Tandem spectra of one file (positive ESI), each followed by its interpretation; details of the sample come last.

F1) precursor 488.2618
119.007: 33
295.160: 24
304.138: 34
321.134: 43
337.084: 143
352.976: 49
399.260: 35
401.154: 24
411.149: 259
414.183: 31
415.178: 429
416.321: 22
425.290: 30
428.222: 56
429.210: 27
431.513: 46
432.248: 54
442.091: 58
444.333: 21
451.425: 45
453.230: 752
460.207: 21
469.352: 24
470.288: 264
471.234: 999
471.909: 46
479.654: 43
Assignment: Tentative composition C27H38NO7+. Observed at 12.3 min.

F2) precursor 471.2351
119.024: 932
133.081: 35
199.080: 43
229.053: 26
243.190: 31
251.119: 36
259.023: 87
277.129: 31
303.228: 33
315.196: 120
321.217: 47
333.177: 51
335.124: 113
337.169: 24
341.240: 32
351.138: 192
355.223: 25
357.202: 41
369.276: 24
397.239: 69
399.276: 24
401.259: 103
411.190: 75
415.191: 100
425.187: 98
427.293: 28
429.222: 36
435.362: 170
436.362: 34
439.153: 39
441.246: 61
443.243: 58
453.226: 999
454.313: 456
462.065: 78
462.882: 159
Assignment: Tentative composition C27H35O7+. Much of the strong signal is not assigned to this ion. Observed at 12.4 min.

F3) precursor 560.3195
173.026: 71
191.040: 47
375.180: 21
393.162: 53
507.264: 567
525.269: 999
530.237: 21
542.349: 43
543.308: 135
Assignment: Tentative composition C31H46NO8+. This scan alone may not settle the call. Observed at 12.5 min.

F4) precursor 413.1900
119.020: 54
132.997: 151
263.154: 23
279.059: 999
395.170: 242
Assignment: Tentative composition C22H30NaO6+. This scan alone may not settle the call. Much of the strong signal is not assigned to this ion. Observed at 12.6 min.

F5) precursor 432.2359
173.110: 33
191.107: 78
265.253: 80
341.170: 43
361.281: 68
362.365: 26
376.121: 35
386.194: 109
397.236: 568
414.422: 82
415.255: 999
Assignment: Composition C24H34NO6+; not identified further. This scan alone may not settle the call. Much of the strong signal is not assigned to this ion. Observed at 12.6 min.

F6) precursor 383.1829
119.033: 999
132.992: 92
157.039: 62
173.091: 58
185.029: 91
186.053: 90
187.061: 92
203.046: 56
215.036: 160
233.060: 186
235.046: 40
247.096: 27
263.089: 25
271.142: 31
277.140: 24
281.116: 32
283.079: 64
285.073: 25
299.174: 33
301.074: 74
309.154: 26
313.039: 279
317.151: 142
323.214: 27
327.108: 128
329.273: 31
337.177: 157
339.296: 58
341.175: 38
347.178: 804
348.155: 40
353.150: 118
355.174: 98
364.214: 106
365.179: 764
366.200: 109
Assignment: Likely formula C23H26O5 ([M+H]+, ion C23H27O5+). Much of the strong signal is not assigned to this ion. Observed at 12.6 min.

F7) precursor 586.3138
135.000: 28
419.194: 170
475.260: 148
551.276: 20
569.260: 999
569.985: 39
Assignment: Composition C36H44NO6+; not identified further. This scan alone may not settle the call. Much of the strong signal is not assigned to this ion. Observed at 12.7 min.

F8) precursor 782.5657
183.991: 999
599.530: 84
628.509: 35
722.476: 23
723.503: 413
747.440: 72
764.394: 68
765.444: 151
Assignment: Composition C44H81NO8P+; not identified further. Class: Glycerophospholipids. This scan alone may not settle the call. Confidence 0.92. Observed at 12.7 min.
Fragment ions: 183.991: C7H5O4P+•

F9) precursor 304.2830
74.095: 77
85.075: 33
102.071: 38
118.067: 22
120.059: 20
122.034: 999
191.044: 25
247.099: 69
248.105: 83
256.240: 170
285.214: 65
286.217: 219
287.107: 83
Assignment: Composition C17H38NO3+; not identified further. This scan alone may not settle the call. Much of the strong signal is not assigned to this ion. Observed at 12.7 min.

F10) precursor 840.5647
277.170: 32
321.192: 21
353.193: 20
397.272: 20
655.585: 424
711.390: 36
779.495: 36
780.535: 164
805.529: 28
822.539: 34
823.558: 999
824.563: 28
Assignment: Tentative composition C42H82NO15+. This scan alone may not settle the call. Confidence 0.87. Observed at 12.8 min.
Fragment ions: 655.585: C40H79O6+ (C2H3NO9 lost)

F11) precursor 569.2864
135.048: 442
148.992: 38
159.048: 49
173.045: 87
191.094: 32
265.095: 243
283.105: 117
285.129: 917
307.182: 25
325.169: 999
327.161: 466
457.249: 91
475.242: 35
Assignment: Tentative composition C36H41O6+. This scan alone may not settle the call. Much of the strong signal is not assigned to this ion. Observed at 12.8 min.

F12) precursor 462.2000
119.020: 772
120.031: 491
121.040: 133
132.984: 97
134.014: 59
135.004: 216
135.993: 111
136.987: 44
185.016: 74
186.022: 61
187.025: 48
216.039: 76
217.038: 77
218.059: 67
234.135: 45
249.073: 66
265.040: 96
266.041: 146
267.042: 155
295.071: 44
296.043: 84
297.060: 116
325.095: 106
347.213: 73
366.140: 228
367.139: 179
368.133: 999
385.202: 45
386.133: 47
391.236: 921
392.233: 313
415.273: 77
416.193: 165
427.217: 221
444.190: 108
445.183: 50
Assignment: Tentative composition C26H28N3O5+. Observed at 12.9 min.

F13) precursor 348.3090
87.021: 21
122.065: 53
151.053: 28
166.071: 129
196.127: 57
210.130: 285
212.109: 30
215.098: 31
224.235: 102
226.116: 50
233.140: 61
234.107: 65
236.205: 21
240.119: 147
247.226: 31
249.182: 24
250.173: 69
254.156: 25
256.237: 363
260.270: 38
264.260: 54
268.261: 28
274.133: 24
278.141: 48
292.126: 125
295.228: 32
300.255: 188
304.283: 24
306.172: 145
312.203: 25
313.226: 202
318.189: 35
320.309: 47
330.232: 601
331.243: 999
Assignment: Composition C19H42NO4+; not identified further. This scan alone may not settle the call. Much of the strong signal is not assigned to this ion. Observed at 12.9 min.

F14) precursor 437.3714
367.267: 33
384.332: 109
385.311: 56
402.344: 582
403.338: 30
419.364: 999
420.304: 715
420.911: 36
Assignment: Tentative composition C26H49N2O3+. This scan alone may not settle the call. Much of the strong signal is not assigned to this ion. Observed at 13.0 min.

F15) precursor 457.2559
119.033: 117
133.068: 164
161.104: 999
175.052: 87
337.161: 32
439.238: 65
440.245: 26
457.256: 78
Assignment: Tentative composition C27H37O6+. This scan alone may not settle the call. Much of the strong signal is not assigned to this ion. Observed at 13.0 min.

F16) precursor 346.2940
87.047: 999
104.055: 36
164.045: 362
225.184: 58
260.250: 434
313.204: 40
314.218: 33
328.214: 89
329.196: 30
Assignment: Tentative composition C19H40NO4+. This scan alone may not settle the call. Much of the strong signal is not assigned to this ion. Observed at 13.3 min.

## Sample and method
Organism or sample type: Homo sapiens
Acquired on: LTQ Orbitrap Velos
Preparation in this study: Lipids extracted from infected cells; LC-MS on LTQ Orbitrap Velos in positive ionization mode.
Strain: 2B4
Method: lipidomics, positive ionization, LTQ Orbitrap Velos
Material: cells
Dose: MOI 5
Time: 12 h post-infection
Treatment: icSARS-CoV infection
Dataset: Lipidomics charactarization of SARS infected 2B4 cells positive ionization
